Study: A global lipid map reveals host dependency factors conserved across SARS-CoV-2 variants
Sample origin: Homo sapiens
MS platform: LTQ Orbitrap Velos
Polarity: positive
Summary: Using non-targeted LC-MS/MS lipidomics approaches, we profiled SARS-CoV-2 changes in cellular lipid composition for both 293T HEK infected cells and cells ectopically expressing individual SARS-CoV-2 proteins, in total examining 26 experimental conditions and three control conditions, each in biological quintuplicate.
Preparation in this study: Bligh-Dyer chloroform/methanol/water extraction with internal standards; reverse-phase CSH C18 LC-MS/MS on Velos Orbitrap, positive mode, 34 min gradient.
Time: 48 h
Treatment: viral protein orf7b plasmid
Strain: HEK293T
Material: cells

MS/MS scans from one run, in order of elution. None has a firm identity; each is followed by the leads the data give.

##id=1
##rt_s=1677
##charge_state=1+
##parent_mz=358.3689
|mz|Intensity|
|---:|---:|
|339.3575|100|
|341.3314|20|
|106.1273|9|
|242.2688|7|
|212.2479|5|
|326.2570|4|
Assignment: Tentative composition C22H48NO2+. Much of the strong signal is not assigned to this ion.

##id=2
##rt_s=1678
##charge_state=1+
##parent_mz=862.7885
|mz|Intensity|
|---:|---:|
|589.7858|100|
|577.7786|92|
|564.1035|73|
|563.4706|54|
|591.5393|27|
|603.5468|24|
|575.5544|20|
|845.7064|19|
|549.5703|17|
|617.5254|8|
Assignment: Tentative composition C54H104NO6+.

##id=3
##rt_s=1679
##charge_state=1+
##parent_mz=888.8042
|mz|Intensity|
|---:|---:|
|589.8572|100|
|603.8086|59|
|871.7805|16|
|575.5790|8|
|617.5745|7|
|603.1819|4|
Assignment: Tentative composition C56H106NO6+. Much of the strong signal is not assigned to this ion.

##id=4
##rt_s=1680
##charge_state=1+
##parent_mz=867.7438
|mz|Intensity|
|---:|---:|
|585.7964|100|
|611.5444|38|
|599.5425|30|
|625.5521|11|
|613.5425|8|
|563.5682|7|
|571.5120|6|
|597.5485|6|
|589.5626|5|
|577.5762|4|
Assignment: Composition C54H100NaO6+; not identified further. A better scan would help confirm this.

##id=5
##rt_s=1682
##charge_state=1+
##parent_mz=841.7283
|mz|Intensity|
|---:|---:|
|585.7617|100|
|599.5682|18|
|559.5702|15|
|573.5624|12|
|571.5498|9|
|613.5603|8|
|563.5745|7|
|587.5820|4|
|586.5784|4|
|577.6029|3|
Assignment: Composition C52H98NaO6+; not identified further. A better scan would help confirm this. Much of the strong signal is not assigned to this ion.

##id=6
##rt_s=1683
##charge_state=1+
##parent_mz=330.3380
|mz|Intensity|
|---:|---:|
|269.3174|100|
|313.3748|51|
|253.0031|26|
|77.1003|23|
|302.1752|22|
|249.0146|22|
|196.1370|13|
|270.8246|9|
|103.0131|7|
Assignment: Tentative composition C20H44NO2+. Much of the strong signal is not assigned to this ion.

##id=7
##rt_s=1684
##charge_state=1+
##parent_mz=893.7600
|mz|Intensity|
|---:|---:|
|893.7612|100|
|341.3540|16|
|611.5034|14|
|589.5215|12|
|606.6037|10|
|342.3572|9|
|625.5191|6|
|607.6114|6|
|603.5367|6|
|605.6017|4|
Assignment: Tentative composition C56H102NaO6+. Likely class: Glycerolipids. Estimated probability 0.81.
Peak formulas, by exact mass: 589.5215 = C38H69O4+; 603.5367 = C39H71O4+; 611.5034 = C38H68NaO4+; 625.5191 = C39H70NaO4+; 893.7612 = C56H102NaO6+ precursor

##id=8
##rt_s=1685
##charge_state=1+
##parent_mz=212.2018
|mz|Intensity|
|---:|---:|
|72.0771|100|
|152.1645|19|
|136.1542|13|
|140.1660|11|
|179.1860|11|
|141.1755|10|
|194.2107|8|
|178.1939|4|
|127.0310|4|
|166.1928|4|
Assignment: Tentative composition C13H26NO+. A better scan would help confirm this. Much of the strong signal is not assigned to this ion.

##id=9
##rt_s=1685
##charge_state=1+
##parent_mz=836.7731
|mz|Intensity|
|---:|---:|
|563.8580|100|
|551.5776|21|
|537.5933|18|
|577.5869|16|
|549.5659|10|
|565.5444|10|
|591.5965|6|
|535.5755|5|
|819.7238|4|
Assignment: Tentative composition C52H102NO6+. Much of the strong signal is not assigned to this ion.

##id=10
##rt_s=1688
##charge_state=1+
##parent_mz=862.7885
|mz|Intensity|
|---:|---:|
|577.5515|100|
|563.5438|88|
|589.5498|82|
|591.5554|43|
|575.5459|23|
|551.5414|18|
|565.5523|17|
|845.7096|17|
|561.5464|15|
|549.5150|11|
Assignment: Tentative composition C54H104NO6+. A better scan would help confirm this.

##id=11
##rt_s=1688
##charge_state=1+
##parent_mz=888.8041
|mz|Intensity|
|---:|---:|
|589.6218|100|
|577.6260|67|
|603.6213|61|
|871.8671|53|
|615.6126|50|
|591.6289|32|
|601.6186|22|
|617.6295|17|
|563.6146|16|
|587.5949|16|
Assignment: Tentative composition C56H106NO6+.

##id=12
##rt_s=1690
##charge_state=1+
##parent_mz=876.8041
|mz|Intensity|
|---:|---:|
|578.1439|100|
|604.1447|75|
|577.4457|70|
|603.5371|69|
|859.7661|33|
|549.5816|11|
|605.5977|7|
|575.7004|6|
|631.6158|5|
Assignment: Composition C55H106NO6+; not identified further. Much of the strong signal is not assigned to this ion.

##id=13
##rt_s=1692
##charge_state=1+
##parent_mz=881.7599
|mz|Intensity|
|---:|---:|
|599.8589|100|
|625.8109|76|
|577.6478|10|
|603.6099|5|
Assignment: Composition C55H102NaO6+; not identified further. A better scan would help confirm this. Much of the strong signal is not assigned to this ion.

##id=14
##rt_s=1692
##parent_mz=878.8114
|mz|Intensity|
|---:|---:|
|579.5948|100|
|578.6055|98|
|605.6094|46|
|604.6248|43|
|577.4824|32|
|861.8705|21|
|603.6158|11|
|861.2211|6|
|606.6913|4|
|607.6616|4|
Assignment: Tentative composition C55H106NO6+. What was isolated is the M+2 isotope of that ion.

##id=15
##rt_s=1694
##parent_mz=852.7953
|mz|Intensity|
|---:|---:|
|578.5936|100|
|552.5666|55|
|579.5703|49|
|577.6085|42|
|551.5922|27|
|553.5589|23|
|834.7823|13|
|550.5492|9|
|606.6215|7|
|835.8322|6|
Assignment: Tentative composition C53H104NO6+. What was isolated is the M+2 isotope of that ion.
